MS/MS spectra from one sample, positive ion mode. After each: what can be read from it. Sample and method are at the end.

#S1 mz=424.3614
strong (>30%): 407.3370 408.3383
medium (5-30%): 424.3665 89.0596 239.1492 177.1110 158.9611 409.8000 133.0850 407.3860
[M+NH4]+ of C22H46O6; probably Laureth-5, CCCCCCCCCCCCOCCOCCOCCOCCOCCO or a near isomer. Estimated probability 0.83. Elutes at 6.9 min.
Structure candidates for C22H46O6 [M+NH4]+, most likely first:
  Laureth-5, CCCCCCCCCCCCOCCOCCOCCOCCOCCO 0.83
  other 0.17
Peaks:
  424.3665: precursor
  407.3370: C22H47O6+ (NH3 lost)
  239.1492: C10H23O6+

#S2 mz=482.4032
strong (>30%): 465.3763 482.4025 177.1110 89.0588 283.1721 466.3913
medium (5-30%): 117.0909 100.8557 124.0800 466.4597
Tentative composition C25H56NO7+. A better scan would help confirm this. Much of the strong signal is not assigned to this ion. Elutes at 6.9 min.

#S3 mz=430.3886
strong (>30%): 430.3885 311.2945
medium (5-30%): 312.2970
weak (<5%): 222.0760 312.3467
Tentative composition C25H52NO4+. A better scan would help confirm this. Estimated probability 0.78. Elutes at 6.9 min.
Structure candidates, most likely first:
  bis(2-hydroxyethyl)-methyl-(2-octadecanoyloxyethyl)azanium, CCCCCCCCCCCCCCCCCC(=O)OCC[N+](C)(CCO)CCO as [M]+ 0.17
  2-(2-prop-2-enoxyethoxy)ethyl octadecanoate, C=CCOCCOCCOC(=O)CCCCCCCCCCCCCCCCC as [M+NH4]+ 0.05
  other 0.78
Peaks:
  430.3885: precursor
  311.2945: C20H39O2+

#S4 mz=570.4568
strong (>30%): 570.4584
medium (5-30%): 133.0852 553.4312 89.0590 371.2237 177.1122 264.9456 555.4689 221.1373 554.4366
Tentative composition C29H64NO9+. This spectrum alone may not be enough to confirm it. Elutes at 6.9 min.

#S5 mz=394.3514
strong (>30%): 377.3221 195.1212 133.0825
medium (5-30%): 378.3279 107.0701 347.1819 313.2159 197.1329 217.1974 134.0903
Composition C21H48NO5+; not identified further. A better scan would help confirm this. Much of the strong signal is not assigned to this ion. Elutes at 6.9 min.

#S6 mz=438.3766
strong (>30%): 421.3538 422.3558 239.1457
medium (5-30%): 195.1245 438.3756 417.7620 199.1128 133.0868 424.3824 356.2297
Tentative composition C23H52NO6+. A better scan would help confirm this. Much of the strong signal is not assigned to this ion. Elutes at 6.9 min.

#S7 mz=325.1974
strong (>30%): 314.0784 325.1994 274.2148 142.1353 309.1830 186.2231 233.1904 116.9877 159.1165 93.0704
Composition C16H30NaO5+; not identified further. Another ion of the same compound would help confirm this. Elutes at 7.0 min.

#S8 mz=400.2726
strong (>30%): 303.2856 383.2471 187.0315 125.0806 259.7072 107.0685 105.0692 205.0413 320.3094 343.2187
Tentative composition C18H42NO6S+. A better scan would help confirm this. Elutes at 7.0 min.

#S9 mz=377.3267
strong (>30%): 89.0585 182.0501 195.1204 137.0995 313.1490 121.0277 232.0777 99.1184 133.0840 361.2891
Tentative composition C21H45O5+. A better scan would help confirm this. Much of the strong signal is not assigned to this ion. Elutes at 7.1 min.

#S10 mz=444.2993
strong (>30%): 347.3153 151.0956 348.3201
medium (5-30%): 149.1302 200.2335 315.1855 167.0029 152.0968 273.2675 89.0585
Composition C20H46NO7S+; not identified further. A better scan would help confirm this. Elutes at 7.1 min.

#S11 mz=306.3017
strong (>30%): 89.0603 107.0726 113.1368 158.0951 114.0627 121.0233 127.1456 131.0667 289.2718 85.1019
Small ions: 89.0603 C4H9O2+, 85.1019 C6H13+. No formula scored well. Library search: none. Elutes at 7.1 min.

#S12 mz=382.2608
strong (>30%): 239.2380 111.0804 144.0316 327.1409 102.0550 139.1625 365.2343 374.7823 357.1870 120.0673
Precursor loses NH3 to 365.2343. Small ions: 102.0550 C4H8NO2+. No formula scored well. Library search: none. Elutes at 7.1 min.

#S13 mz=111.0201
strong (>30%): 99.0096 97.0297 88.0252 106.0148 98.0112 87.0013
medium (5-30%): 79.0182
No formula scored well. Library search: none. Elutes at 7.1 min.

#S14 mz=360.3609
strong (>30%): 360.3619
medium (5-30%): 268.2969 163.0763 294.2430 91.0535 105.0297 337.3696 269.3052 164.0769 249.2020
Tentative composition C25H46N+. Elutes at 7.1 min.

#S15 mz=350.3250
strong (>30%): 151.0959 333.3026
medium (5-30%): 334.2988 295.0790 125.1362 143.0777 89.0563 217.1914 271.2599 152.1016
Tentative composition C19H44NO4+. Much of the strong signal is not assigned to this ion. Elutes at 7.1 min.

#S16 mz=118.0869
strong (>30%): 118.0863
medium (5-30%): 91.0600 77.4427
Composition C5H12NO2+; not identified further. A better scan would help confirm this. Elutes at 7.2 min.

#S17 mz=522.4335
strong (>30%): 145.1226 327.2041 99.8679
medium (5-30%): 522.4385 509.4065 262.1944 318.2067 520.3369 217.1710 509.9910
No formula scored well. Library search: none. Elutes at 7.2 min.

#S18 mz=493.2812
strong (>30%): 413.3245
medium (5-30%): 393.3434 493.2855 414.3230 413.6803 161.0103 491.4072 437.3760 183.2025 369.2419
Precursor loses SO3 to 413.3245. No formula scored well. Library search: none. Elutes at 7.2 min.

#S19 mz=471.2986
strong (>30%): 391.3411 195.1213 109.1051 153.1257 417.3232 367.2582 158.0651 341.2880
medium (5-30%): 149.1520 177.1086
Composition C22H47O8S+; not identified further. A better scan would help confirm this. Much of the strong signal is not assigned to this ion. Elutes at 7.2 min.

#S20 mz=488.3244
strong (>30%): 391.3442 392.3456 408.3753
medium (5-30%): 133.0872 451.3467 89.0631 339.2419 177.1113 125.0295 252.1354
Tentative composition C22H50NO8S+. A better scan would help confirm this. Elutes at 7.2 min.

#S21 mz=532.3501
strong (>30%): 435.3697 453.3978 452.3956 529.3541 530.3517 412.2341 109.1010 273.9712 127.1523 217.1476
Tentative composition C24H54NO9S+. A better scan would help confirm this. Elutes at 7.2 min.

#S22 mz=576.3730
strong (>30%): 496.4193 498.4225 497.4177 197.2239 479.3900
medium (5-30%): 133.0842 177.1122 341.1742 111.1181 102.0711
Small ions: 111.1181 C8H15+. No formula scored well. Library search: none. Elutes at 7.2 min.

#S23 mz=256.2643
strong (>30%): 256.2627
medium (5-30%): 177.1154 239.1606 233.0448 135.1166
Tentative composition C16H34NO+. A better scan would help confirm this. Elutes at 7.3 min.

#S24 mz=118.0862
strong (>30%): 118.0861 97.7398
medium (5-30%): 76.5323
Composition C5H12NO2+; not identified further. A better scan would help confirm this. Elutes at 7.3 min.

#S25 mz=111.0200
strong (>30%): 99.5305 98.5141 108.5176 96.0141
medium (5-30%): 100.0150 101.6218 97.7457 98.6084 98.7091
Tentative composition C2H8O3P+. A better scan would help confirm this. Much of the strong signal is not assigned to this ion. Elutes at 7.3 min.

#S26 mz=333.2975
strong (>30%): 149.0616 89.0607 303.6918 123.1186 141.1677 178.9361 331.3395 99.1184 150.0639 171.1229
Tentative composition C19H41O4+. A better scan would help confirm this. Much of the strong signal is not assigned to this ion. Elutes at 7.3 min.

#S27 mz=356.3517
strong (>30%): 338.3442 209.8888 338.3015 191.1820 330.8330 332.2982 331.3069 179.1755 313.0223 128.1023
Tentative composition C22H46NO2+. Much of the strong signal is not assigned to this ion. Elutes at 7.3 min.

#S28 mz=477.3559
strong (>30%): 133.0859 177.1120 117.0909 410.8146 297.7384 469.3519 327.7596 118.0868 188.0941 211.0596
Tentative composition C29H49O5+. A better scan would help confirm this. Much of the strong signal is not assigned to this ion. Elutes at 7.4 min.

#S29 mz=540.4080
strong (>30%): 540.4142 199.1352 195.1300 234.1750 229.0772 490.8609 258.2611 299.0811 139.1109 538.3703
Tentative composition C27H58NO9+. This spectrum alone may not be enough to confirm it. Much of the strong signal is not assigned to this ion. Elutes at 7.4 min.

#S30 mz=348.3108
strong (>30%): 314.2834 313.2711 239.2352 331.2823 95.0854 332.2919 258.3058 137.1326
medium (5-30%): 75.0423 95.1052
Tentative composition C19H42NO4+. Estimated probability 0.86. Elutes at 7.4 min.
Peaks:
  331.2823: C19H39O4+ (NH3 lost)
  313.2711: C19H37O3+ (H2O + NH3 lost)
  239.2352: C16H31O+
  137.1326: C10H17+
  95.0854: C7H11+

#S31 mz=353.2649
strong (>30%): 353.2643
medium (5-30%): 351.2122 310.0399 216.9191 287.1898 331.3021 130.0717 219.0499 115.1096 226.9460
Composition C19H38NaO4+; not identified further. Another ion of the same compound would help confirm this. Elutes at 7.5 min.

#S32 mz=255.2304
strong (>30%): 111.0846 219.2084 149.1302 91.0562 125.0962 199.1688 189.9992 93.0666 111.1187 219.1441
Tentative composition C16H31O2+. Much of the strong signal is not assigned to this ion. Elutes at 7.5 min.

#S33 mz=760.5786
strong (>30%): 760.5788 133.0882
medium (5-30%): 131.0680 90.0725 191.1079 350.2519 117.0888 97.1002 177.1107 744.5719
Tentative composition C38H82NO13+. A better scan would help confirm this. Elutes at 7.5 min.

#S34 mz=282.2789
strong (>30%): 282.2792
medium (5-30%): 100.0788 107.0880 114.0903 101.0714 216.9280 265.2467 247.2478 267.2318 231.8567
Composition C18H36NO+; not identified further. A better scan would help confirm this. Much of the strong signal is not assigned to this ion. Elutes at 7.5 min.

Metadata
Source: Homo sapiens
MS platform: maXis
Sample metadata: material: skin swab, Foot; time: week 9; clinical group: healthy; treatment: personal products resumed; method: C18 positive ESI, maXis Q-TOF
Title: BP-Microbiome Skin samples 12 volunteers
